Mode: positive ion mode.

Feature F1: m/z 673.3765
strong (>30%): 673.3757 [C32H58NaO13+ (precursor)]
medium (5-30%): 315.1036 [C12H20NaO8+] 381.2596 [C20H38NaO5+] 382.2642 503.2452 527.3190
weak (<5%): 71.0501 85.0300 129.0538 [C6H9O3+] 169.0454 211.1295 [C10H20NaO3+] 212.1350 245.0324 316.1082 333.1155 357.1875 358.1913 383.2647 504.2509 505.2493 528.3234 529.3256
Tentatively Rha-Rha-C10-C10, CCCCCCCC(CC(=O)O)OC(=O)CC(CCCCCCC)OC1OC(C)C(O)C(O)C1OC1OC(C)C(O)C(O)C1O or a related isomer (C32H58O13, [M+Na]+). Likely class: Fatty Acyls. Confidence 0.67. Eluted at 398 s.
Possible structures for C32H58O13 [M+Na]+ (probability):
- Rha-Rha-C10-C10, CCCCCCCC(CC(=O)O)OC(=O)CC(CCCCCCC)OC1OC(C)C(O)C(O)C1OC1OC(C)C(O)C(O)C1O 0.67
- CCCCCCCC(CC(=O)O)OC(=O)CC(CCCCCCC)OC1OC(C)C(O)C(OC2OC(C)C(O)C(O)C2O)C1O 0.06
- CCCCCCCC(CC(=O)O)OC(=O)CC(CCCCCCC)OC1(OC2OC(C)C(O)C(O)C2O)COC(C)C(O)C1O 0.05
- CCCCCC(C)C(CC(=O)O)OC(=O)CC(OC1OC(C)C(O)C(O)C1OC1OC(C)C(O)C(O)C1O)C(C)CCCCC 0.04
- none of these 0.18

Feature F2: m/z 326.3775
strong (>30%): 326.3772 [C22H48N+ (precursor)]
medium (5-30%): 186.2206 [C12H28N+]
weak (<5%): 85.1016 159.0675 184.2049 [C12H26N+] 187.2242
[M]+ of C22H48N; probably Didecyl-dimethylammonium, CCCCCCCCCC[N+](C)(C)CCCCCCCCCC or a near isomer. Likely class: Organonitrogen compounds. Confidence 0.81. Eluted at 414 s.
Possible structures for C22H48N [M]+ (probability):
- Didecyl-dimethylammonium, CCCCCCCCCC[N+](C)(C)CCCCCCCCCC 0.81
- none of these 0.19

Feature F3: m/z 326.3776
strong (>30%): 326.3774 [C22H48N+ (precursor)]
medium (5-30%): 186.2207 [C12H28N+]
weak (<5%): 159.0671 172.0747 184.2055 [C12H26N+] 187.2244
[M]+ of C22H48N; probably Didecyl-dimethylammonium, CCCCCCCCCC[N+](C)(C)CCCCCCCCCC or a near isomer. Likely class: Organonitrogen compounds. Confidence 0.81. Eluted at 417 s.
Possible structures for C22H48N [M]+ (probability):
- Didecyl-dimethylammonium, CCCCCCCCCC[N+](C)(C)CCCCCCCCCC 0.81
- none of these 0.19

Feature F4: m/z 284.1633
strong (>30%): 146.0597 [C9H8NO+] 174.0545 [C10H8NO2+] 175.0619 [C10H9NO2+•] 186.0539 [C11H8NO2+ (loss of C7H14)] 284.1631 [C18H22NO2+ (precursor)]
medium (5-30%): 147.0661 158.0619 172.0744 [C11H10NO+] 188.0712 189.0770 198.0894 [C13H12NO+ (loss of C5H10O)] 199.0625 [C12H9NO2+•] 200.0686 202.0861 [C12H12NO2+ (loss of C6H10)] 210.0920 212.0735 226.0855 [C14H12NO2+ (loss of C4H10)] 227.0919
weak (<5%): 162.0538 [C9H8NO2+] 176.0652 214.0859 [C13H12NO2+ (loss of C5H10)] 215.0912
Tentative composition C18H22NO2+. This scan alone may not settle the call. Confidence 0.88. Eluted at 409 s.
Possible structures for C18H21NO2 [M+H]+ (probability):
- CCCCCC=CC=Cc1cc(=O)c2ccccc2n1O (in silico) 0.13
- none of these 0.87

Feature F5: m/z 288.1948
strong (>30%): 288.1947 [C18H26NO2+ (precursor)]
medium (5-30%): 175.0618 [C10H9NO2+•] 188.0686
weak (<5%): 146.0596 [C9H8NO+] 147.0662 159.0679 160.0713 162.0526 172.0758 [C11H10NO+] 174.0572 176.0674 186.0540 187.0580 189.0754 190.0824 202.0880 214.1226 286.1805 286.2157
The ion is C18H26NO2+. Likely class: Quinolines and derivatives. This scan alone may not settle the call. Confidence 0.97. Eluted at 403 s.

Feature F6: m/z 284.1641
strong (>30%): 146.0596 [C9H8NO+] 174.0540 [C10H8NO2+] 175.0619 [C10H9NO2+•] 186.0538 [C11H8NO2+ (loss of C7H14)] 188.0708 [C11H10NO2+ (loss of C7H12)] 284.1627 [C18H22NO2+ (precursor)]
medium (5-30%): 147.0652 152.0574 154.0656 167.0678 176.0695 [C10H10NO2+] 189.0787 199.0620 [C12H9NO2+•] 200.0713 201.0771 [C12H11NO2+•] 202.0850 [C12H12NO2+ (loss of C6H10)] 210.0907 [C14H12NO+ (loss of C4H10O)] 212.0691 [C13H10NO2+ (loss of C5H12)] 213.0806 226.0860 [C14H12NO2+ (loss of C4H10)] 230.1158 [C14H16NO2+ (loss of C4H6)] 244.1702
Tentative composition C18H22NO2+. This scan alone may not settle the call. Confidence 0.82. Eluted at 408 s.
Possible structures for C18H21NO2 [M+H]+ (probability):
- CCCCCC=CC=Cc1cc(=O)c2ccccc2n1O (in silico) 0.12
- none of these 0.88

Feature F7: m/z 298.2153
strong (>30%): 159.0668 [C10H9NO+•] 172.0744 [C11H10NO+] 298.2149 [C20H28NO+ (precursor)]
medium (5-30%): 160.0719 173.0814
weak (<5%): 144.0651 145.0518 158.0588 [C10H8NO+] 174.0858 184.0741 [C12H10NO+] 185.0797 186.0899 [C12H12NO+] 198.0913 [C13H12NO+] 199.0974 200.1056 214.1228
Tentatively CCCCCCCCC=CCc1cc(=O)c2ccccc2[nH]1 or a related isomer (C20H27NO, [M+H]+). Likely class: Quinolines and derivatives. Confidence 0.53. Eluted at 397 s.
Possible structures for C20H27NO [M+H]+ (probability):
- CCCCCCCCC=CCc1cc(=O)c2ccccc2[nH]1 0.53
- 2-[(E)-dec-1-enyl]-1-methylquinolin-4-one, CCCCCCCCC=Cc1cc(=O)c2ccccc2n1C 0.06
- 2-octyl-1-prop-1-enylquinolin-4-one, CC=Cn1c(CCCCCCCC)cc(=O)c2ccccc21 0.04
- none of these 0.37

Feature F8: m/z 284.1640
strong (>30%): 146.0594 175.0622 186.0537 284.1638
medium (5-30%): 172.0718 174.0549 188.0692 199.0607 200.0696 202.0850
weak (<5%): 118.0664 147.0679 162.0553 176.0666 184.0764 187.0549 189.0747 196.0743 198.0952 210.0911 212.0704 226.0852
Formula candidates: C18H22NO2+ (score 0.84, explains 72%). If right, neutral C18H21NO2, [M+H]+. Under C18H22NO2+: main product ions: 212.0704 C13H10NO2+, 202.0850 C12H12NO2+, 200.0696 C12H10NO2+, 188.0692 C11H10NO2+, 186.0537 C11H8NO2+, 174.0549 C10H8NO2+, 162.0553 C9H8NO2+, 146.0594 C9H8NO+. Eluted at 411 s.

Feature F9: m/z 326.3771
strong (>30%): 326.3770 [C22H48N+ (precursor)]
medium (5-30%): 186.2205 [C12H28N+]
weak (<5%): 184.2048 [C12H26N+] 187.2236
[M]+ of C22H48N; probably Didecyl-dimethylammonium, CCCCCCCCCC[N+](C)(C)CCCCCCCCCC or a near isomer. Likely class: Organonitrogen compounds. Confidence 0.81. Eluted at 399 s.
Possible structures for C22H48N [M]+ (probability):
- Didecyl-dimethylammonium, CCCCCCCCCC[N+](C)(C)CCCCCCCCCC 0.81
- none of these 0.19

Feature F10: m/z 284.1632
strong (>30%): 146.0589 [C9H8NO+] 174.0539 [C10H8NO2+] 175.0622 [C10H9NO2+•] 186.0537 [C11H8NO2+ (loss of C7H14)] 284.1641 [C18H22NO2+ (precursor)]
medium (5-30%): 147.0650 159.0673 [C10H9NO+•] 162.0565 168.0798 [C12H10N+] 172.0748 [C11H10NO+] 176.0693 [C10H10NO2+] 184.0742 [C12H10NO+] 185.0819 [C12H11NO+•] 186.0920 188.0704 [C11H10NO2+ (loss of C7H12)] 199.0640 200.0692 [C12H10NO2+ (loss of C6H12)] 201.0783 202.0861 [C12H12NO2+ (loss of C6H10)] 212.0690 [C13H10NO2+ (loss of C5H12)] 214.0874 226.0877
The ion is C18H22NO2+. This scan alone may not settle the call. Confidence 0.92. Eluted at 406 s.
Possible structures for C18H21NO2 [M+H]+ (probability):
- CCCCCC=CC=Cc1cc(=O)c2ccccc2n1O (in silico) 0.13
- none of these 0.87

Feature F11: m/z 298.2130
strong (>30%): 159.0673 [C10H9NO+•] 298.2157 [C20H28NO+ (precursor)]
medium (5-30%): 144.0642 160.0728 172.0755 [C11H10NO+] 173.0809 184.0757 [C12H10NO+]
weak (<5%): 70.0007 95.0864 135.0501 138.0514 157.0713 158.0583 158.1976 164.0795 182.0832 186.0909 [C12H12NO+] 198.0921 200.1062 [C13H14NO+ (loss of C7H14)] 213.0669 250.1790 280.1931
Tentative composition C20H28NO+. This scan alone may not settle the call. Confidence 0.88. Eluted at 406 s.
Possible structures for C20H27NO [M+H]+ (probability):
- 3-ethyl-2-non-2-enyl-1H-quinolin-4-one, CCCCCCC=CCc1[nH]c2ccccc2c(=O)c1CC 0.12
- 2-undec-3-enyl-1H-quinolin-4-one, CCCCCCCC=CCCc1cc(=O)c2ccccc2[nH]1 0.10
- CCCCCCCCC=CCc1cc(=O)c2ccccc2[nH]1 0.07
- 2-[(Z)-undec-4-enyl]-1H-quinolin-4-one, CCCCCCC=CCCCc1cc(=O)c2ccccc2[nH]1 0.03
- none of these 0.68

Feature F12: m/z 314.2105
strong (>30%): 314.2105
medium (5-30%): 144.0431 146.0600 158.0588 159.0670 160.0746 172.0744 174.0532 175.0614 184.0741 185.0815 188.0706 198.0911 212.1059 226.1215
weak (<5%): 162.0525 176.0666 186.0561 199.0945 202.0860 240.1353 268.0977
Formula candidates: C20H28NO2+ (score 0.83, explains 77%). If right, neutral C20H27NO2, [M+H]+. Under C20H28NO2+: main product ions: 226.1215 C15H16NO+, 212.1059 C14H14NO+, 202.0860 C12H12NO2+, 198.0911 C13H12NO+, 188.0706 C11H10NO2+, 184.0741 C12H10NO+, 174.0532 C10H8NO2+, 172.0744 C11H10NO+, 160.0746 C10H10NO+, 158.0588 C10H8NO+, 146.0600 C9H8NO+, 144.0431 C9H6NO+. Eluted at 409 s.

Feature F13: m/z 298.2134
strong (>30%): 159.0673 [C10H9NO+•] 298.2163 [C20H28NO+ (precursor)]
medium (5-30%): 126.0186 144.0664 160.0728 172.0744 [C11H10NO+] 184.0761 [C12H10NO+] 185.0826 [C12H11NO+•] 198.0902 [C13H12NO+] 280.1891
weak (<5%): 81.0706 [C6H9+] 98.0223 107.0887 117.0952 126.0517 138.0535 173.0799 175.0660 186.0931 187.0945 199.0990 [C13H13NO+•] 200.1084
Tentatively CCCCCCCCC=CCc1cc(=O)c2ccccc2[nH]1 or a related isomer (C20H27NO, [M+H]+). This scan alone may not settle the call. Confidence 0.51. Eluted at 407 s.
Possible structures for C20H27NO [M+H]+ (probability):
- 3-ethyl-2-non-2-enyl-1H-quinolin-4-one, CCCCCCC=CCc1[nH]c2ccccc2c(=O)c1CC 0.12
- 2-undec-3-enyl-1H-quinolin-4-one, CCCCCCCC=CCCc1cc(=O)c2ccccc2[nH]1 0.10
- CCCCCCCCC=CCc1cc(=O)c2ccccc2[nH]1 0.07
- 2-[(Z)-undec-4-enyl]-1H-quinolin-4-one, CCCCCCC=CCCCc1cc(=O)c2ccccc2[nH]1 0.03
- none of these 0.68

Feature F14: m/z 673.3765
strong (>30%): 673.3771 [C32H58NaO13+ (precursor)]
medium (5-30%): 315.1038 [C12H20NaO8+] 381.2601 382.2641 503.2458 527.3185
weak (<5%): 85.0295 129.0529 169.0458 [C6H10NaO4+] 185.0119 211.1303 [C10H20NaO3+] 212.1343 245.0310 316.1085 317.1135 333.1148 357.1875 383.2687 391.1638 504.2492 528.3237 529.3262
Tentatively Rha-Rha-C10-C10, CCCCCCCC(CC(=O)O)OC(=O)CC(CCCCCCC)OC1OC(C)C(O)C(O)C1OC1OC(C)C(O)C(O)C1O or a related isomer (C32H58O13, [M+Na]+). Likely class: Fatty Acyls. Confidence 0.67. Eluted at 401 s.
Possible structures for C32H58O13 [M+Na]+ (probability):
- Rha-Rha-C10-C10, CCCCCCCC(CC(=O)O)OC(=O)CC(CCCCCCC)OC1OC(C)C(O)C(O)C1OC1OC(C)C(O)C(O)C1O 0.67
- CCCCCCCC(CC(=O)O)OC(=O)CC(CCCCCCC)OC1OC(C)C(O)C(OC2OC(C)C(O)C(O)C2O)C1O 0.06
- CCCCCCCC(CC(=O)O)OC(=O)CC(CCCCCCC)OC1(OC2OC(C)C(O)C(O)C2O)COC(C)C(O)C1O 0.05
- CCCCCC(C)C(CC(=O)O)OC(=O)CC(OC1OC(C)C(O)C(O)C1OC1OC(C)C(O)C(O)C1O)C(C)CCCCC 0.04
- none of these 0.18

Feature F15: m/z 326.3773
strong (>30%): 326.3771 [C22H48N+ (precursor)]
medium (5-30%): 186.2206 [C12H28N+]
weak (<5%): 159.0679 172.0757 184.2050 [C12H26N+] 187.2240
[M]+ of C22H48N; probably Didecyl-dimethylammonium, CCCCCCCCCC[N+](C)(C)CCCCCCCCCC or a near isomer. Likely class: Organonitrogen compounds. Confidence 0.81. Eluted at 415 s.
Possible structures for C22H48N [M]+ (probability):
- Didecyl-dimethylammonium, CCCCCCCCCC[N+](C)(C)CCCCCCCCCC 0.81
- none of these 0.19

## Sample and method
Species: Pseudomonas aeruginosa
Instrument: impact
Preparation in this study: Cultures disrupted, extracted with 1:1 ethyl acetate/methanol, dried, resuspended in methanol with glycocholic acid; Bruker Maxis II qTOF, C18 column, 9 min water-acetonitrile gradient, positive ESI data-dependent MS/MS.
Medium: Cordwell artificial sputum medium
Setting: static 24-well plate, 37 C
Porcine gastric mucin % w/v: 1
Strain: PAO1
Time: 72 h
Title: Artificial Sputum Medium Formulation Impacts Psuedomonas aeruginosa Chemotype
Tags: artificial sputum medium, ASM, Biofilm
Repository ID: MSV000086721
